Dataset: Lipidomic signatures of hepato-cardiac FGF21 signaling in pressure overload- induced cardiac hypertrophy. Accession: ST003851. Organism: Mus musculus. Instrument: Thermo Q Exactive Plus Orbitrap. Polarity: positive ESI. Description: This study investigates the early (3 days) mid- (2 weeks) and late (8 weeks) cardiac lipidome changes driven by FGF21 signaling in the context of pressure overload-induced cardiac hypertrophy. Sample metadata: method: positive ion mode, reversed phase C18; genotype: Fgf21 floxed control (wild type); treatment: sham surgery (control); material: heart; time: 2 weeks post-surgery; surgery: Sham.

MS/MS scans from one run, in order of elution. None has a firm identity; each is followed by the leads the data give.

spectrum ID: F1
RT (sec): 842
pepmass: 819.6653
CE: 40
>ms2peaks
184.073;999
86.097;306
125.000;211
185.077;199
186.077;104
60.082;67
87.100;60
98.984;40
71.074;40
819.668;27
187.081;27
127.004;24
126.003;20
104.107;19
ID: Small ions: 86.097 C5H12N+, 60.082 C3H10N+.

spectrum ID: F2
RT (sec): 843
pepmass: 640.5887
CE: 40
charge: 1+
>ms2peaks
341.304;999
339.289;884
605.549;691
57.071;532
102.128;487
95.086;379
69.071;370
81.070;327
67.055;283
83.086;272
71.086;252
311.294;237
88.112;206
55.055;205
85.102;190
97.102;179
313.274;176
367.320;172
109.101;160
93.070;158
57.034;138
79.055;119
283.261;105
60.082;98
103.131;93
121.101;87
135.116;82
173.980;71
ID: Tentative composition C39H78NO5+. Class: Glycerolipids. Confidence 0.87.
Peaks:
  55.055 = C4H7+
  57.034 = C3H5O+
  57.071 = C4H9+
  67.055 = C5H7+
  69.071 = C5H9+
  71.086 = C5H11+
  79.055 = C6H7+
  81.070 = C6H9+
  83.086 = C6H11+
  85.102 = C6H13+
  93.070 = C7H9+
  95.086 = C7H11+
  97.102 = C7H13+
  109.101 = C8H13+
  121.101 = C9H13+
  311.294 = C20H39O2+
  313.274 = C19H37O3+
  339.289 = C21H39O3+
  341.304 = C21H41O3+
  367.320 = C23H43O3+
  605.549 = C39H73O4+ (H2O + NH3 lost)

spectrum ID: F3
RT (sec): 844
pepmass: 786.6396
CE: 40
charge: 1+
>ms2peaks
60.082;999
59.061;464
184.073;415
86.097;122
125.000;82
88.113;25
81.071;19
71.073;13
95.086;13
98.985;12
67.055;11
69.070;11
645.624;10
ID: Small ions: 86.097 C5H12N+, 60.082 C3H10N+, 59.061 C2H7N2+.

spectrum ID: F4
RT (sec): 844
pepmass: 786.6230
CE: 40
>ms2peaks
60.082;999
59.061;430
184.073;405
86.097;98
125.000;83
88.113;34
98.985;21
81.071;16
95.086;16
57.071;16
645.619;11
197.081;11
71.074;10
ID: Tentatively the lipid PE O-40:3 (C45H86NO7P, [M+H]+). The selected precursor is its M+2 isotope peak. Confidence 0.57. The spectrum may be mixed.

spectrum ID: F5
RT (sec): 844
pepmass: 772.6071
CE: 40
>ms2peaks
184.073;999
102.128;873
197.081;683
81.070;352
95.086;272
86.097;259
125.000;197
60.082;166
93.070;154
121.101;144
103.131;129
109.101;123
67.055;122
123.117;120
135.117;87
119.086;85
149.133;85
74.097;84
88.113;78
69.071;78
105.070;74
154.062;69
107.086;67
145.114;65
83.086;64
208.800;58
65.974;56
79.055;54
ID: Small ions: 149.133 C11H17+, 135.117 C10H15+, 123.117 C9H15+, 121.101 C9H13+, 119.086 C9H11+, 109.101 C8H13+, 107.086 C8H11+, 105.070 C8H9+, 102.128 C6H16N+, 95.086 C7H11+, 93.070 C7H9+, 88.113 C5H14N+, 86.097 C5H12N+, 83.086 C6H11+, 81.070 C6H9+, 79.055 C6H7+, 74.097 C4H12N+, 69.071 C5H9+, 67.055 C5H7+, 60.082 C3H10N+. The spectrum may be mixed.

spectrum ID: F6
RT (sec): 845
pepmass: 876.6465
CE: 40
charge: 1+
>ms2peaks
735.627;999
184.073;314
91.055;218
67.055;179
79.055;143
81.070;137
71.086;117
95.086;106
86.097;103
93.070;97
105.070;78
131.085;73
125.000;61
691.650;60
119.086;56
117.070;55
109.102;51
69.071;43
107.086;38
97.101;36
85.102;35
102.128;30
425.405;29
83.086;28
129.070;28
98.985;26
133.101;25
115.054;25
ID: The ion is C51H91NO8P+. Confidence 0.99.
Peaks:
  67.055 = C5H7+
  69.071 = C5H9+
  71.086 = C5H11+
  79.055 = C6H7+
  81.070 = C6H9+
  86.097 = C5H12N+
  91.055 = C7H7+
  93.070 = C7H9+
  95.086 = C7H11+
  105.070 = C8H9+
  109.102 = C8H13+
  117.070 = C9H9+
  119.086 = C9H11+
  125.000 = C2H6O4P+
  131.085 = C10H11+
  184.073 = C5H15NO4P+

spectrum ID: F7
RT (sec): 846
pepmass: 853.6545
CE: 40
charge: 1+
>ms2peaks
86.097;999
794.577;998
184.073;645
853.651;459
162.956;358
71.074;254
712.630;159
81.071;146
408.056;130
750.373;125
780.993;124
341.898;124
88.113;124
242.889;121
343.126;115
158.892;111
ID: Tentative composition C49H91NO8P+. The selected precursor is its M+1 isotope peak. Confidence 0.74.

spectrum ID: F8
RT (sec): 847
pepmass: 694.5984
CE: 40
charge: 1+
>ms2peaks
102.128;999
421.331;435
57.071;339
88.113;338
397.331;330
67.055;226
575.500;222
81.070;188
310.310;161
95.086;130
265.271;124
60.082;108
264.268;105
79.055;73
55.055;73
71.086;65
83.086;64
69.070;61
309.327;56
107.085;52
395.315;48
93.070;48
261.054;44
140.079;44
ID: The ion is C42H80NO6+. Class: Glycerolipids. A better scan would help confirm this. Confidence 0.97.
Peaks:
  55.055 = C4H7+
  57.071 = C4H9+
  67.055 = C5H7+
  69.070 = C5H9+
  71.086 = C5H11+
  79.055 = C6H7+
  81.070 = C6H9+
  83.086 = C6H11+
  93.070 = C7H9+
  95.086 = C7H11+
  107.085 = C8H11+
  264.268 = C18H34N+
  310.310 = C20H40NO+
  395.315 = C24H43O4+
  397.331 = C24H45O4+
  421.331 = C26H45O4+

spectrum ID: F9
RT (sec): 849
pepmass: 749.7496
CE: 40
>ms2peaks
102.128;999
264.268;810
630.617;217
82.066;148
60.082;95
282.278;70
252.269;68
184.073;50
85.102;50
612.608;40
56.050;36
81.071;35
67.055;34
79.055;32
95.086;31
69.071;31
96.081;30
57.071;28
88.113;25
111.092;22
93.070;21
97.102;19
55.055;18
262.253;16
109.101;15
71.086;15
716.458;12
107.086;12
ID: Tentatively the lipid Cer 48:2;O2 (C48H93NO3, [M+NH4]+). Confidence 0.60.
Peaks:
  60.082 = C3H10N+
  82.066 = C5H8N+
  85.102 = C6H13+
  102.128 = C6H16N+
  252.269 = C17H34N+
  264.268 = C18H34N+
  282.278 = C18H36NO+

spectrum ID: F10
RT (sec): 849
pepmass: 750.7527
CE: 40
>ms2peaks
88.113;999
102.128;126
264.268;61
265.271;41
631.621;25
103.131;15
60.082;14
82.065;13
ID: Small ions: 102.128 C6H16N+, 88.113 C5H14N+. The spectrum may be mixed.

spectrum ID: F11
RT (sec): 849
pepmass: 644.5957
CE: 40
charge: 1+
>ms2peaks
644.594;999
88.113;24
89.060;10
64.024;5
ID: Tentatively the lipid Cer 40:1;O2 (C40H79NO3, [M+Na]+). This ion alone may not settle the call. Confidence 0.51.
Peaks:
  88.113 = C5H14N+
  644.594 = C40H79NNaO3+ (precursor)

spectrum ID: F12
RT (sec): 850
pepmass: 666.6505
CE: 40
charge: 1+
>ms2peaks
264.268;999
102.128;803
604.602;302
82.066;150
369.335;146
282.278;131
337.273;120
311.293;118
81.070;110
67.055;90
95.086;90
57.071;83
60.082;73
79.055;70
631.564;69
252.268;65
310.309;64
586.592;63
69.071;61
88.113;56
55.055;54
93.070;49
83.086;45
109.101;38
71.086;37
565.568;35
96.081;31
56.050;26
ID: Small ions: 102.128 C6H16N+, 95.086 C7H11+, 88.113 C5H14N+, 82.066 C5H8N+, 81.070 C6H9+, 79.055 C6H7+, 69.071 C5H9+, 67.055 C5H7+, 60.082 C3H10N+, 57.071 C4H9+, 55.055 C4H7+.

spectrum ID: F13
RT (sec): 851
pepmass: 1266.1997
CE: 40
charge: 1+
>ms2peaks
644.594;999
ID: The ion is C80H158N2NaO6+. This ion alone may not settle the call. Much of the strong signal is not assigned to this ion.

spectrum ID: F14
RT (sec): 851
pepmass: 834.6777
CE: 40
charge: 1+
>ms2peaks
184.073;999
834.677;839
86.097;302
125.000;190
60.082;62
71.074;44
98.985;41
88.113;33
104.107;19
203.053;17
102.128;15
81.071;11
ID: Small ions: 86.097 C5H12N+, 60.082 C3H10N+. The spectrum may be mixed.

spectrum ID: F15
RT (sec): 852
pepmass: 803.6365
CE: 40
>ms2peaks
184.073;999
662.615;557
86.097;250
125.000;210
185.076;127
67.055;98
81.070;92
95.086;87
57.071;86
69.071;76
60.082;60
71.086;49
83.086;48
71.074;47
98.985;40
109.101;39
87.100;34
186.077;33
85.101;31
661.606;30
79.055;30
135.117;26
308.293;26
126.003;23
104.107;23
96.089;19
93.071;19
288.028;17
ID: The ion is C45H89NO8P+. Class: Glycerophospholipids. The selected precursor is its M+1 isotope peak. Confidence 0.94.
